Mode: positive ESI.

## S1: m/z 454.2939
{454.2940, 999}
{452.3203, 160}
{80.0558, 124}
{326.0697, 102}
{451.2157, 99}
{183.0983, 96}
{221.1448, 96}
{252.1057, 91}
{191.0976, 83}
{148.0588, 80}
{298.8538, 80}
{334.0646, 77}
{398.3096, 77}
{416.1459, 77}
Best ion formula, uncertain: C26H41NNaO4+. Another ion of the same compound would help confirm this. Observed at 252 s.

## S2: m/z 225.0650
{207.0538, 999} <C13H7N2O+ loss of H2O>
{225.0640, 997} <precursor>
{179.0598, 740} <C12H7N2+ loss of CH2O2>
{180.0648, 96}
{208.0546, 71}
{156.9785, 65}
{191.0920, 63}
{143.9956, 59}
{151.0748, 59}
{164.0797, 54}
{207.1026, 52}
{126.0899, 48}
{153.0418, 44}
{183.0950, 44}
Likely phenazine-1-carboxylic acid, O=C(O)c1cccc2nc3ccccc3nc12 (C13H8N2O2, [M+H]+). Class: Diazanaphthalenes. A better scan would help confirm this. Observed at 244 s.
Possible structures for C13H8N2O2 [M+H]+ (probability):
  phenazine-1-carboxylic acid, O=C(O)c1cccc2nc3ccccc3nc12 (88%)
  other (12%)

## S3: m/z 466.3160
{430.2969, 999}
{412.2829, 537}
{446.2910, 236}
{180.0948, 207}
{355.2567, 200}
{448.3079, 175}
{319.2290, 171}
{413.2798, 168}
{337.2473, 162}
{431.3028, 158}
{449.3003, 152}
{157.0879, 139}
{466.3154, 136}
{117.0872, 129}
Likely formula C26H43NO6 ([M+H]+, ion C26H44NO6+). Observed at 254 s.

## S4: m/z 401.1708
{359.1231, 999} <C18H19N2O6+ loss of C3H6>
{401.1678, 983} <precursor>
{315.0955, 470} <C16H15N2O5+ loss of C5H10O>
{199.1212, 276} <C13H15N2+>
{360.1281, 182}
{225.1015, 180} <C14H13N2O+>
{271.1074, 166} <C15H15N2O3+>
{254.0754, 113}
{240.0345, 103}
{383.2021, 87}
{253.0938, 85}
{155.0985, 83}
{306.3073, 83}
{228.9658, 77}
Best ion formula, uncertain: C21H25N2O6+. Observed at 237 s.

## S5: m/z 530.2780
{414.3004, 999} <C23H44NO3S+>
{415.3040, 201}
{432.3114, 192} <C26H42NO4+ loss of H2O4S>
{339.2687, 189}
{321.2550, 101} <C24H33+>
{133.0849, 68} <C6H13O3+>
{433.3140, 67}
{252.1575, 53} <C14H22NO3+>
{201.1627, 48} <C15H21+>
{175.1451, 41}
{416.3080, 41}
{169.1028, 39}
{161.1327, 38}
{227.1830, 36}
Likely glycodeoxycholic acid 3-sulfate, CC(CCC(=O)NCC(=O)O)C1CCC2C3CCC4CC(OS(=O)(=O)O)CCC4(C)C3CC(O)C12C or a close isomer (C26H43NO8S, [M+H]+). Class: Steroids and steroid derivatives. Observed at 251 s.
Possible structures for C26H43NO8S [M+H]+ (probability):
  glycodeoxycholic acid 3-sulfate, CC(CCC(=O)NCC(=O)O)C1CCC2C3CCC4CC(OS(=O)(=O)O)CCC4(C)C3CC(O)C12C (36%)
  CC(CCC(=O)NCC(=O)O)C1CCC2C3C(O)CC4CC(OS(=O)(=O)O)CCC4(C)C3CCC12C (8%)
  glycochenodeoxycholic acid 7-sulfate, CC(CCC(=O)NCC(=O)O)C1CCC2C3C(OS(=O)(=O)O)CC4CC(O)CCC4(C)C3CCC12C (5%)
  other (51%)

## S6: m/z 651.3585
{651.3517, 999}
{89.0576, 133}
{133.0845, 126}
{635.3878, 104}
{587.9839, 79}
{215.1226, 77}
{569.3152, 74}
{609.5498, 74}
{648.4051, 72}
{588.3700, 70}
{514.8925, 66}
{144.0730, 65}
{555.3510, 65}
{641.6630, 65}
Best ion formula, uncertain: C29H56NaO14+. Another ion of the same compound would help confirm this. Observed at 242 s.

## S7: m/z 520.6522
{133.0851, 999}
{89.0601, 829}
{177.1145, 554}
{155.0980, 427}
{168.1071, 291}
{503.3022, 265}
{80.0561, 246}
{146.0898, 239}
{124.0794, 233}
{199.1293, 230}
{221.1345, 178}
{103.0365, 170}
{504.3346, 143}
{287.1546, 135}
By mass alone: 89.0601 C4H9O2+. Observed at 237 s.

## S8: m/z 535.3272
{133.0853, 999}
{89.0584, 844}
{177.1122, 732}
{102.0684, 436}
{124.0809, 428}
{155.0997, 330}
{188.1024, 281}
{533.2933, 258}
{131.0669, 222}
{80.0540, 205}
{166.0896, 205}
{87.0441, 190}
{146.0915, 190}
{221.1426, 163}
Best ion formula, uncertain: C30H47O8+. A better scan would help confirm this. Observed at 238 s.

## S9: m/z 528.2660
{430.2953, 999} <C26H40NO4+ loss of H2O4S>
{525.2823, 662}
{177.1117, 315}
{133.0848, 233} <C6H13O3+>
{431.2977, 228}
{147.1199, 223} <C8H19S+>
{309.2594, 171} <C20H37S+>
{146.0925, 169}
{412.2806, 166} <C23H40O6+•>
{310.2569, 164} <C19H36NS+>
{144.0739, 154}
{161.1298, 139}
{337.2474, 126}
{443.1348, 121}
Best ion formula, uncertain: C26H42NO8S+. A better scan would help confirm this. Observed at 239 s.

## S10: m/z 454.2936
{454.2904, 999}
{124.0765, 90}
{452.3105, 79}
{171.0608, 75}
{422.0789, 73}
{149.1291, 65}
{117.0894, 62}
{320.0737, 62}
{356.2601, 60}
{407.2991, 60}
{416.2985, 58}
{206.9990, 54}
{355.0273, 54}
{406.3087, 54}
Best ion formula, uncertain: C26H41NNaO4+. Another ion of the same compound would help confirm this. Observed at 253 s.

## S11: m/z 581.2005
{343.1260, 999}
{301.0801, 800} <C15H13N2O5+>
{255.0882, 163} <C15H13NO3+•>
{284.0735, 132}
{283.0708, 122} <C15H11N2O4+>
{459.1054, 115}
{468.2217, 115}
{345.1154, 109}
{344.1324, 106} <C15H22NO8+>
{486.2234, 91}
{210.0894, 85}
{183.1094, 80}
{89.0592, 75} <C4H9O2+>
{346.1057, 68}
Best ion formula, uncertain: C26H33N2O13+. A better scan would help confirm this. Observed at 252 s.
Possible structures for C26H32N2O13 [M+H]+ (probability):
  CC1=C(C(=O)OCCOC2OC(C(=O)O)C(O)C(O)C2O)C(c2cccc([N+](=O)[O-])c2)C(C(=O)OC(C)C)=C(C)N1 (in silico) (12%)
  other (88%)

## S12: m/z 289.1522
{205.0966, 999} <C11H13N2O2+ loss of C5H8O>
{188.0688, 688}
{146.0581, 331}
{159.0912, 251} <C10H11N2+>
{243.1480, 173} <C15H19N2O+ loss of CH2O2>
{130.0621, 149}
{289.1482, 134}
{206.0966, 128} <C15H12N+ loss of CH9NO3>
{189.0729, 92}
{170.0564, 64}
{85.0633, 55}
{132.0805, 51} <C9H10N+>
{265.0796, 48}
{188.0257, 45}
Likely Trp-C5:0, CCCCC(=O)NC(Cc1c[nH]c2ccccc12)C(=O)O or a close isomer (C16H20N2O3, [M+H]+). Class: Carboxylic acids and derivatives. Observed at 237 s.
Possible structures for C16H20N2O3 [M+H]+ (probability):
  Trp-C5:0, CCCCC(=O)NC(Cc1c[nH]c2ccccc12)C(=O)O (18%)
  3-(1H-indol-3-yl)-2-(3-methylbutanoylamino)propanoic acid, CC(C)CC(=O)NC(Cc1c[nH]c2ccccc12)C(=O)O (in silico) (9%)
  N-(2-methylbutanoyl)-tryptophan, CCC(C)C(=O)NC(Cc1c[nH]c2ccccc12)C(=O)O (5%)
  other (68%)

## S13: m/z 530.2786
{414.3013, 999} <C23H44NO3S+>
{415.3026, 330}
{432.3113, 234} <C26H42NO4+ loss of H2O4S>
{339.2629, 128}
{433.3203, 86}
{321.2549, 80} <C24H33+>
{203.1420, 50} <C14H19O+>
{173.1287, 46}
{89.0595, 42} <C4H9O2+>
{417.3164, 40}
{434.3143, 40}
{229.1921, 38}
{215.1770, 38}
{177.1219, 37}
Likely glycodeoxycholic acid 3-sulfate, CC(CCC(=O)NCC(=O)O)C1CCC2C3CCC4CC(OS(=O)(=O)O)CCC4(C)C3CC(O)C12C or a close isomer (C26H43NO8S, [M+H]+). Class: Steroids and steroid derivatives. Observed at 252 s.
Possible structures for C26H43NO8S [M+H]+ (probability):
  glycodeoxycholic acid 3-sulfate, CC(CCC(=O)NCC(=O)O)C1CCC2C3CCC4CC(OS(=O)(=O)O)CCC4(C)C3CC(O)C12C (36%)
  CC(CCC(=O)NCC(=O)O)C1CCC2C3C(O)CC4CC(OS(=O)(=O)O)CCC4(C)C3CCC12C (8%)
  glycochenodeoxycholic acid 7-sulfate, CC(CCC(=O)NCC(=O)O)C1CCC2C3C(OS(=O)(=O)O)CC4CC(O)CCC4(C)C3CCC12C (5%)
  other (51%)

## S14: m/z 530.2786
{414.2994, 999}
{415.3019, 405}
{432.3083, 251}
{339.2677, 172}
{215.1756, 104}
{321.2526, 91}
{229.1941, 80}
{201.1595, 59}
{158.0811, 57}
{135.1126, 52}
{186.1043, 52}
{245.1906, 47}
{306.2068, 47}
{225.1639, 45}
Ion formula C26H44NO8S+; adduct and structure open. Observed at 253 s.

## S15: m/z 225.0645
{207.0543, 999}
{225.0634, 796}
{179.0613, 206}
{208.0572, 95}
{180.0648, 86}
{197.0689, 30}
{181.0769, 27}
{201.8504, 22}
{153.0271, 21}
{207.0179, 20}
Precursor loses H2O to 207.0543. Formula candidates: C13H9N2O2+, score 0.66. If right, neutral C13H8N2O2, [M+H]+. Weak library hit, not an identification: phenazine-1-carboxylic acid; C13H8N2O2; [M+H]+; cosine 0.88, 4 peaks. Observed at 246 s.

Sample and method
Organism: Homo sapiens
Instrument: maXis
Study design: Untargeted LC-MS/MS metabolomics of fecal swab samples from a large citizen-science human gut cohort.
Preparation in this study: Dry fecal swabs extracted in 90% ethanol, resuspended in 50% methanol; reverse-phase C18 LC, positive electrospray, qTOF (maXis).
Clinical group: unhealthy (not otherwise specified)
Extract: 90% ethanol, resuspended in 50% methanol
Material: feces
Dataset: AmericanGut3K dataset
Keywords: Fecal
